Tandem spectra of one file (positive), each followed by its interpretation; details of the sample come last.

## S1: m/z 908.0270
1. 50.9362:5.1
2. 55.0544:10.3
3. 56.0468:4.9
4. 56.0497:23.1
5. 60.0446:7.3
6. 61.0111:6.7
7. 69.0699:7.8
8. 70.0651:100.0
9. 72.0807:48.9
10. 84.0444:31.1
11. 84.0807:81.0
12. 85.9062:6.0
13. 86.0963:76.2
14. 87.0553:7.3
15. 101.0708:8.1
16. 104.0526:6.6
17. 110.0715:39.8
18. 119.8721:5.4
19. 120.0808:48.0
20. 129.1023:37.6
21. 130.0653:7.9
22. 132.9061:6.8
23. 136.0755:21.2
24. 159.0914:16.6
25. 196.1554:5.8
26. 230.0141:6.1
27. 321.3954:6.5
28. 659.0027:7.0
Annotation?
Small ions: 159.0914 C10H11N2+, 136.0755 C8H10NO+, 130.0653 C9H8N+, 129.1023 C6H13N2O+, 120.0808 C8H10N+, 101.0708 C4H9N2O+, 87.0553 C3H7N2O+, 86.0963 C5H12N+, 84.0807 C5H10N+, 84.0444 C4H6NO+, 72.0807 C4H10N+, 70.0651 C4H8N+, 69.0699 C5H9+, 60.0446 C2H6NO+, 56.0497 C3H6N+, 55.0544 C4H7+. Commonly read as 159.0914 (tryptophan immonium), 136.0755 (tyrosine immonium), 120.0808 (phenylalanine immonium), though other structures fit. Retention time: 313 s.

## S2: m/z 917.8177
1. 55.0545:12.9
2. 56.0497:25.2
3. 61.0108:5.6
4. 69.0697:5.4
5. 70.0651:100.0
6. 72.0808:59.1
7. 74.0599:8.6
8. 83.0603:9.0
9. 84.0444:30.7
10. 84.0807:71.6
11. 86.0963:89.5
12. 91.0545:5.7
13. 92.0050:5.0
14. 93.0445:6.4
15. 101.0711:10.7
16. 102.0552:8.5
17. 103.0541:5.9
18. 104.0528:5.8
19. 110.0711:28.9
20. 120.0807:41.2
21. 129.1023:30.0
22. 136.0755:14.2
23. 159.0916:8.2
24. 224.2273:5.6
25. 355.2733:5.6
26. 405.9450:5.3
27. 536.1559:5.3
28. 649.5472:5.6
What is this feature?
Small ions: 159.0916 C10H11N2+, 136.0755 C8H10NO+, 129.1023 C6H13N2O+, 120.0807 C8H10N+, 110.0711 C5H8N3+, 103.0541 C8H7+, 102.0552 C4H8NO2+, 101.0711 C4H9N2O+, 93.0445 C5H5N2+, 91.0545 C7H7+, 86.0963 C5H12N+, 84.0807 C5H10N+, 84.0444 C4H6NO+, 83.0603 C4H7N2+, 74.0599 C3H8NO+, 72.0808 C4H10N+, 70.0651 C4H8N+, 69.0697 C5H9+, 56.0497 C3H6N+, 55.0545 C4H7+. Commonly read as 120.0807 (phenylalanine immonium), 110.0711 (histidine immonium), 86.0963 (leucine or isoleucine immonium), though other structures fit. Retention time: 313 s.

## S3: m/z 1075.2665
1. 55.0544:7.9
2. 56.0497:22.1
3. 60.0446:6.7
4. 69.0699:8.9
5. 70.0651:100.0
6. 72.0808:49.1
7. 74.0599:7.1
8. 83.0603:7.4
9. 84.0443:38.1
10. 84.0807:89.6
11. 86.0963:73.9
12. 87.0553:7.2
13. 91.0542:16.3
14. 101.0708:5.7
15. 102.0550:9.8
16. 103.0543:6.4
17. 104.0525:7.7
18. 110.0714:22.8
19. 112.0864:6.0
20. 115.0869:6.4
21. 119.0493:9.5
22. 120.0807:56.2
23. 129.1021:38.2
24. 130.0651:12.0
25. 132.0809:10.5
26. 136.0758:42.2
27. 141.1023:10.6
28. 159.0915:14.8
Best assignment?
Small ions: 159.0915 C10H11N2+, 141.1023 C7H13N2O+, 136.0758 C8H10NO+, 132.0809 C9H10N+, 130.0651 C9H8N+, 129.1021 C6H13N2O+, 120.0807 C8H10N+, 115.0869 C5H11N2O+, 112.0864 C5H10N3+, 110.0714 C5H8N3+, 103.0543 C8H7+, 102.0550 C4H8NO2+, 101.0708 C4H9N2O+, 91.0542 C7H7+, 87.0553 C3H7N2O+, 86.0963 C5H12N+, 84.0807 C5H10N+, 84.0443 C4H6NO+, 83.0603 C4H7N2+, 74.0599 C3H8NO+, 72.0808 C4H10N+, 70.0651 C4H8N+, 69.0699 C5H9+, 60.0446 C2H6NO+, 56.0497 C3H6N+, 55.0544 C4H7+. Commonly read as 136.0758 (tyrosine immonium), 120.0807 (phenylalanine immonium), 110.0714 (histidine immonium), though other structures fit. Retention time: 312 s.

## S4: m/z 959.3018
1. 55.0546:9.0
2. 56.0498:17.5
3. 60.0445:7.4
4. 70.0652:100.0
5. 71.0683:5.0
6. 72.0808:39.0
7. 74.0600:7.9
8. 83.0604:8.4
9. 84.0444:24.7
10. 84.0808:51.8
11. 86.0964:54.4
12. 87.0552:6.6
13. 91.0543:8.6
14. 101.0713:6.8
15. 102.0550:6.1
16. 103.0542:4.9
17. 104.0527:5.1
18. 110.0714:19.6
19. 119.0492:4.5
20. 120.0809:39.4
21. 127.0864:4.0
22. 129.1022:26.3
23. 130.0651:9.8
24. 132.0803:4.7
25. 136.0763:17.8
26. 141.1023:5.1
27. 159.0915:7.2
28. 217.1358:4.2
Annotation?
Small ions: 159.0915 C10H11N2+, 141.1023 C7H13N2O+, 136.0763 C8H10NO+, 130.0651 C9H8N+, 129.1022 C6H13N2O+, 120.0809 C8H10N+, 110.0714 C5H8N3+, 102.0550 C4H8NO2+, 101.0713 C4H9N2O+, 91.0543 C7H7+, 87.0552 C3H7N2O+, 86.0964 C5H12N+, 84.0808 C5H10N+, 84.0444 C4H6NO+, 83.0604 C4H7N2+, 74.0600 C3H8NO+, 72.0808 C4H10N+, 70.0652 C4H8N+, 60.0445 C2H6NO+, 56.0498 C3H6N+, 55.0546 C4H7+. Commonly read as 136.0763 (tyrosine immonium), 120.0809 (phenylalanine immonium), 110.0714 (histidine immonium), though other structures fit. Retention time: 310 s.

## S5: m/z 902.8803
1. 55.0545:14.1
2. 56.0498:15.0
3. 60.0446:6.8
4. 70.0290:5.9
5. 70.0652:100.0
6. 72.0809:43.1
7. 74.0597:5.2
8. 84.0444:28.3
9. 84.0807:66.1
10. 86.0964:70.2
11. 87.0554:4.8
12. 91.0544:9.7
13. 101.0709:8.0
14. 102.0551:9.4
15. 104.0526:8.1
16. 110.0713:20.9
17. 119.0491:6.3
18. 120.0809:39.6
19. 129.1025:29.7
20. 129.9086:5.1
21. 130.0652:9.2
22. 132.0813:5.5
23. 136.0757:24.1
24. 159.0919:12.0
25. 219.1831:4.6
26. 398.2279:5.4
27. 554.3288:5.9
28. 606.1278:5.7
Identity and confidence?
Small ions: 159.0919 C10H11N2+, 136.0757 C8H10NO+, 132.0813 C9H10N+, 130.0652 C9H8N+, 129.1025 C6H13N2O+, 120.0809 C8H10N+, 110.0713 C5H8N3+, 102.0551 C4H8NO2+, 101.0709 C4H9N2O+, 91.0544 C7H7+, 86.0964 C5H12N+, 84.0807 C5H10N+, 84.0444 C4H6NO+, 74.0597 C3H8NO+, 72.0809 C4H10N+, 70.0652 C4H8N+, 70.0290 C3H4NO+, 60.0446 C2H6NO+, 56.0498 C3H6N+, 55.0545 C4H7+. Commonly read as 136.0757 (tyrosine immonium), 120.0809 (phenylalanine immonium), 110.0713 (histidine immonium), though other structures fit. Retention time: 310 s.

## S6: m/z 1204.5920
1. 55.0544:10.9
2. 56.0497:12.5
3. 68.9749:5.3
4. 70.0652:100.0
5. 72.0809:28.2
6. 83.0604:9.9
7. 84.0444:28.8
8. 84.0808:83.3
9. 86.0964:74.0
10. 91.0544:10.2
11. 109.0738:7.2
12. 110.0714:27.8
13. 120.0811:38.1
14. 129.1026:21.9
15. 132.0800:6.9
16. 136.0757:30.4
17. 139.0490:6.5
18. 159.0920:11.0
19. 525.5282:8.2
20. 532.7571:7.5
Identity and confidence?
Small ions: 159.0920 C10H11N2+, 136.0757 C8H10NO+, 132.0800 C9H10N+, 129.1026 C6H13N2O+, 120.0811 C8H10N+, 110.0714 C5H8N3+, 91.0544 C7H7+, 86.0964 C5H12N+, 84.0808 C5H10N+, 84.0444 C4H6NO+, 83.0604 C4H7N2+, 72.0809 C4H10N+, 70.0652 C4H8N+, 56.0497 C3H6N+, 55.0544 C4H7+. Commonly read as 136.0757 (tyrosine immonium), 120.0811 (phenylalanine immonium), 110.0714 (histidine immonium), though other structures fit. Retention time: 310 s.

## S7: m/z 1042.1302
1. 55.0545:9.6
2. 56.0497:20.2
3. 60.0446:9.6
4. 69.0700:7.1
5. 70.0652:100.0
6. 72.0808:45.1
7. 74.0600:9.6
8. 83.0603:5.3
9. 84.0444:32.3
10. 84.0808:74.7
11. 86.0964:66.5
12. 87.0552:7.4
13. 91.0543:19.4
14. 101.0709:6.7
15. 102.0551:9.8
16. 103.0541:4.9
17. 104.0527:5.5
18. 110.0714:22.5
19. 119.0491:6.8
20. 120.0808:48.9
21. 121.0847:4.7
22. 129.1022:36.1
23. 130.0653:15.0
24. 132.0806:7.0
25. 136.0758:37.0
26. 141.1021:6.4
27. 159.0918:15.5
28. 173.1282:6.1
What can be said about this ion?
Small ions: 159.0918 C10H11N2+, 141.1021 C7H13N2O+, 136.0758 C8H10NO+, 132.0806 C9H10N+, 130.0653 C9H8N+, 129.1022 C6H13N2O+, 120.0808 C8H10N+, 102.0551 C4H8NO2+, 101.0709 C4H9N2O+, 91.0543 C7H7+, 87.0552 C3H7N2O+, 86.0964 C5H12N+, 84.0808 C5H10N+, 84.0444 C4H6NO+, 83.0603 C4H7N2+, 74.0600 C3H8NO+, 72.0808 C4H10N+, 70.0652 C4H8N+, 69.0700 C5H9+, 60.0446 C2H6NO+, 56.0497 C3H6N+, 55.0545 C4H7+. Commonly read as 159.0918 (tryptophan immonium), 136.0758 (tyrosine immonium), 120.0808 (phenylalanine immonium), though other structures fit. Retention time: 308 s.

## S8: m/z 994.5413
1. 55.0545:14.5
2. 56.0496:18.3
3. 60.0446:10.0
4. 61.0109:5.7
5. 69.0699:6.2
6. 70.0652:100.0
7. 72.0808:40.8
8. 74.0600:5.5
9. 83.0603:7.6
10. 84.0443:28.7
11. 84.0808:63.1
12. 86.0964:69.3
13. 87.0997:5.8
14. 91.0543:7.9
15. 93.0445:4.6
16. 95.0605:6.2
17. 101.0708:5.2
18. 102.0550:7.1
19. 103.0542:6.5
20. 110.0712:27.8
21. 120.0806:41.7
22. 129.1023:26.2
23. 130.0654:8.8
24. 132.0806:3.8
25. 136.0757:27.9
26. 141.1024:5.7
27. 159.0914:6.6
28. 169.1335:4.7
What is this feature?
Small ions: 159.0914 C10H11N2+, 141.1024 C7H13N2O+, 136.0757 C8H10NO+, 130.0654 C9H8N+, 129.1023 C6H13N2O+, 120.0806 C8H10N+, 110.0712 C5H8N3+, 103.0542 C8H7+, 102.0550 C4H8NO2+, 101.0708 C4H9N2O+, 95.0605 C5H7N2+, 91.0543 C7H7+, 86.0964 C5H12N+, 84.0808 C5H10N+, 84.0443 C4H6NO+, 83.0603 C4H7N2+, 74.0600 C3H8NO+, 72.0808 C4H10N+, 70.0652 C4H8N+, 69.0699 C5H9+, 60.0446 C2H6NO+, 56.0496 C3H6N+, 55.0545 C4H7+. Commonly read as 136.0757 (tyrosine immonium), 120.0806 (phenylalanine immonium), 110.0712 (histidine immonium), though other structures fit. Retention time: 308 s.

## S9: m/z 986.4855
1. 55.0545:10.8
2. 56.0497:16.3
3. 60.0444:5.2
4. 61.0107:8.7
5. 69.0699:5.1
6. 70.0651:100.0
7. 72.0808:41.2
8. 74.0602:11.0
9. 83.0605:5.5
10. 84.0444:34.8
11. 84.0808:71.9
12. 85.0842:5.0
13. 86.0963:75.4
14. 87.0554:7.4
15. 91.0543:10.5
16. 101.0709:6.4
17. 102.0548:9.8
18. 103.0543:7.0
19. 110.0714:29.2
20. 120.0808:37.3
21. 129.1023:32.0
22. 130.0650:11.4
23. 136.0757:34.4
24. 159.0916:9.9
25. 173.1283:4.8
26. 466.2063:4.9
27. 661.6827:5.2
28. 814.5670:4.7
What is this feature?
Small ions: 159.0916 C10H11N2+, 136.0757 C8H10NO+, 130.0650 C9H8N+, 129.1023 C6H13N2O+, 120.0808 C8H10N+, 110.0714 C5H8N3+, 103.0543 C8H7+, 102.0548 C4H8NO2+, 101.0709 C4H9N2O+, 91.0543 C7H7+, 87.0554 C3H7N2O+, 86.0963 C5H12N+, 84.0808 C5H10N+, 84.0444 C4H6NO+, 83.0605 C4H7N2+, 74.0602 C3H8NO+, 72.0808 C4H10N+, 70.0651 C4H8N+, 69.0699 C5H9+, 60.0444 C2H6NO+, 56.0497 C3H6N+, 55.0545 C4H7+. Commonly read as 136.0757 (tyrosine immonium), 120.0808 (phenylalanine immonium), 110.0714 (histidine immonium), though other structures fit. Retention time: 312 s.

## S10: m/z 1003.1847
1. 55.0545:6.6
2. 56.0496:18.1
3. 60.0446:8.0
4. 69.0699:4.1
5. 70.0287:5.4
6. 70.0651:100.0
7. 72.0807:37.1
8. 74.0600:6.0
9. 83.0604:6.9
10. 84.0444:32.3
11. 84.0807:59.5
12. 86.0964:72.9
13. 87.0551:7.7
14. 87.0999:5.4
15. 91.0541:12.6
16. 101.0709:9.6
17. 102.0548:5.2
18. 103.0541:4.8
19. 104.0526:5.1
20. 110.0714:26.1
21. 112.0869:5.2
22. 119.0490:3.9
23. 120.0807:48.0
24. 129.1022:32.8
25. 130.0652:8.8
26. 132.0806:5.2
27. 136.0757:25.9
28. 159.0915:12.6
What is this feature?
Small ions: 159.0915 C10H11N2+, 136.0757 C8H10NO+, 132.0806 C9H10N+, 130.0652 C9H8N+, 129.1022 C6H13N2O+, 120.0807 C8H10N+, 112.0869 C5H10N3+, 110.0714 C5H8N3+, 102.0548 C4H8NO2+, 101.0709 C4H9N2O+, 91.0541 C7H7+, 87.0551 C3H7N2O+, 86.0964 C5H12N+, 84.0807 C5H10N+, 84.0444 C4H6NO+, 83.0604 C4H7N2+, 74.0600 C3H8NO+, 72.0807 C4H10N+, 70.0651 C4H8N+, 70.0287 C3H4NO+, 60.0446 C2H6NO+, 56.0496 C3H6N+, 55.0545 C4H7+. Commonly read as 136.0757 (tyrosine immonium), 120.0807 (phenylalanine immonium), 110.0714 (histidine immonium), though other structures fit. Retention time: 314 s.

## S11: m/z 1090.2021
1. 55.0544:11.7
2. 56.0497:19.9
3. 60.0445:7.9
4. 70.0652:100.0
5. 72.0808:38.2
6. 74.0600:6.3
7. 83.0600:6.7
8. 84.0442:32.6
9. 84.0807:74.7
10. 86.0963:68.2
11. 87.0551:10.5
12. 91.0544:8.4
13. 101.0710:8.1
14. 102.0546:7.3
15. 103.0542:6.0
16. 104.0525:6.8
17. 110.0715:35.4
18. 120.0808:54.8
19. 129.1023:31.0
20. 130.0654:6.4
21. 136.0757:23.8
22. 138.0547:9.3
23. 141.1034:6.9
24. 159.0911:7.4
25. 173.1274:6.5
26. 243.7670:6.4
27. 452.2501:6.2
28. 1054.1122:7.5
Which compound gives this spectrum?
Small ions: 159.0911 C10H11N2+, 136.0757 C8H10NO+, 130.0654 C9H8N+, 129.1023 C6H13N2O+, 120.0808 C8H10N+, 103.0542 C8H7+, 102.0546 C4H8NO2+, 101.0710 C4H9N2O+, 91.0544 C7H7+, 87.0551 C3H7N2O+, 86.0963 C5H12N+, 84.0807 C5H10N+, 84.0442 C4H6NO+, 83.0600 C4H7N2+, 74.0600 C3H8NO+, 72.0808 C4H10N+, 70.0652 C4H8N+, 60.0445 C2H6NO+, 56.0497 C3H6N+, 55.0544 C4H7+. Commonly read as 136.0757 (tyrosine immonium), 120.0808 (phenylalanine immonium), 86.0963 (leucine or isoleucine immonium), though other structures fit. Retention time: 315 s.

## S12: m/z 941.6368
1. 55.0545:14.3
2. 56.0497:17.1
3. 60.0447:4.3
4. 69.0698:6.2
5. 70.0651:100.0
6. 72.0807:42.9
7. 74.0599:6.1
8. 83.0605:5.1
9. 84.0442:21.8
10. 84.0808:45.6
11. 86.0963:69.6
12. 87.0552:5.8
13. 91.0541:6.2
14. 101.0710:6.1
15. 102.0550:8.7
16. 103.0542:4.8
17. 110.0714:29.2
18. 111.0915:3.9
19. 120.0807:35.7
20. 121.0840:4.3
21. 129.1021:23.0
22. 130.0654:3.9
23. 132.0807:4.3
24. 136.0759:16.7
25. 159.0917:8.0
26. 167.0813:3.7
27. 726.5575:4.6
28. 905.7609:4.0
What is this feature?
Small ions: 159.0917 C10H11N2+, 136.0759 C8H10NO+, 129.1021 C6H13N2O+, 120.0807 C8H10N+, 110.0714 C5H8N3+, 102.0550 C4H8NO2+, 101.0710 C4H9N2O+, 91.0541 C7H7+, 87.0552 C3H7N2O+, 86.0963 C5H12N+, 84.0808 C5H10N+, 84.0442 C4H6NO+, 83.0605 C4H7N2+, 74.0599 C3H8NO+, 72.0807 C4H10N+, 70.0651 C4H8N+, 69.0698 C5H9+, 56.0497 C3H6N+, 55.0545 C4H7+. Commonly read as 136.0759 (tyrosine immonium), 120.0807 (phenylalanine immonium), 110.0714 (histidine immonium), though other structures fit. Retention time: 308 s.

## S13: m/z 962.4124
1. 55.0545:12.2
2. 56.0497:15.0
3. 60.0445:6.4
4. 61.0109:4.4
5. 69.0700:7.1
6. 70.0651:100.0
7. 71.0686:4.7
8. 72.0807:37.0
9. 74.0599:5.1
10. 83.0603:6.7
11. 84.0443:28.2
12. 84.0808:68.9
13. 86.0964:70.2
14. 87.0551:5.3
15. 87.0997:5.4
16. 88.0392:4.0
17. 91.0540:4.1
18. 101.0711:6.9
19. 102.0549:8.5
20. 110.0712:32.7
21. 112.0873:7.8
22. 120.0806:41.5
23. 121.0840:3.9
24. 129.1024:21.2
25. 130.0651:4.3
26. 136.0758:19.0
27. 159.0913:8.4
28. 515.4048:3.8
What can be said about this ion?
Small ions: 159.0913 C10H11N2+, 136.0758 C8H10NO+, 129.1024 C6H13N2O+, 120.0806 C8H10N+, 110.0712 C5H8N3+, 102.0549 C4H8NO2+, 101.0711 C4H9N2O+, 87.0551 C3H7N2O+, 86.0964 C5H12N+, 84.0808 C5H10N+, 84.0443 C4H6NO+, 83.0603 C4H7N2+, 74.0599 C3H8NO+, 72.0807 C4H10N+, 70.0651 C4H8N+, 69.0700 C5H9+, 60.0445 C2H6NO+, 56.0497 C3H6N+, 55.0545 C4H7+. Commonly read as 136.0758 (tyrosine immonium), 120.0806 (phenylalanine immonium), 110.0712 (histidine immonium), though other structures fit. Retention time: 311 s.

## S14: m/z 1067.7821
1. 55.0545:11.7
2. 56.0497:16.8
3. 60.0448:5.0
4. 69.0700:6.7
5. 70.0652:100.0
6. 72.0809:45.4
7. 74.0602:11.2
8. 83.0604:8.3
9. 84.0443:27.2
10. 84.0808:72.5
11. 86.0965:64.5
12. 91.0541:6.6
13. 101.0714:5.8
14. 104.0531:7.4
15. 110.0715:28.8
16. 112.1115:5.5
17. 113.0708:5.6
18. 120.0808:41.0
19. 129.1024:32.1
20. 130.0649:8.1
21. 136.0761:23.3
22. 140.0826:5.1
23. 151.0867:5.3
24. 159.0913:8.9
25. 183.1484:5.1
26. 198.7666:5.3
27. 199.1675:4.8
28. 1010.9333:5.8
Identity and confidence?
Small ions: 159.0913 C10H11N2+, 151.0867 C8H11N2O+, 136.0761 C8H10NO+, 130.0649 C9H8N+, 129.1024 C6H13N2O+, 120.0808 C8H10N+, 113.0708 C5H9N2O+, 112.1115 C7H14N+, 101.0714 C4H9N2O+, 91.0541 C7H7+, 86.0965 C5H12N+, 84.0808 C5H10N+, 84.0443 C4H6NO+, 83.0604 C4H7N2+, 74.0602 C3H8NO+, 72.0809 C4H10N+, 70.0652 C4H8N+, 69.0700 C5H9+, 60.0448 C2H6NO+, 56.0497 C3H6N+, 55.0545 C4H7+. Commonly read as 136.0761 (tyrosine immonium), 120.0808 (phenylalanine immonium), 86.0965 (leucine or isoleucine immonium), though other structures fit. Retention time: 310 s.

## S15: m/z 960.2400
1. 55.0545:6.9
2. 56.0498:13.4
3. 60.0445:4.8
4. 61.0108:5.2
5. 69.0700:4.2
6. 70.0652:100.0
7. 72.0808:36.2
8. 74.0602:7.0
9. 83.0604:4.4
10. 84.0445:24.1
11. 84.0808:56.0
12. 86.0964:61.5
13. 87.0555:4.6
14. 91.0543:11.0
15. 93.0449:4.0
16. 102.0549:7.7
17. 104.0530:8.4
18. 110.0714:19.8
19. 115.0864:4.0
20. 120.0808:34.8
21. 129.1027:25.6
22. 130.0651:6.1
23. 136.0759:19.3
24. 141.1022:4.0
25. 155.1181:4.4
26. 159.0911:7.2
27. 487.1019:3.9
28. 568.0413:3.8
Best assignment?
Small ions: 159.0911 C10H11N2+, 136.0759 C8H10NO+, 130.0651 C9H8N+, 129.1027 C6H13N2O+, 120.0808 C8H10N+, 110.0714 C5H8N3+, 102.0549 C4H8NO2+, 91.0543 C7H7+, 86.0964 C5H12N+, 84.0808 C5H10N+, 84.0445 C4H6NO+, 74.0602 C3H8NO+, 72.0808 C4H10N+, 70.0652 C4H8N+, 56.0498 C3H6N+, 55.0545 C4H7+. Commonly read as 136.0759 (tyrosine immonium), 120.0808 (phenylalanine immonium), 110.0714 (histidine immonium), though other structures fit. Retention time: 310 s.

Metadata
Sample origin: Mus musculus
Acquired on: Q Exactive
This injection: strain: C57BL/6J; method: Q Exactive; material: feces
Project: Hyperglycemic Gut Antibiotic Resilience
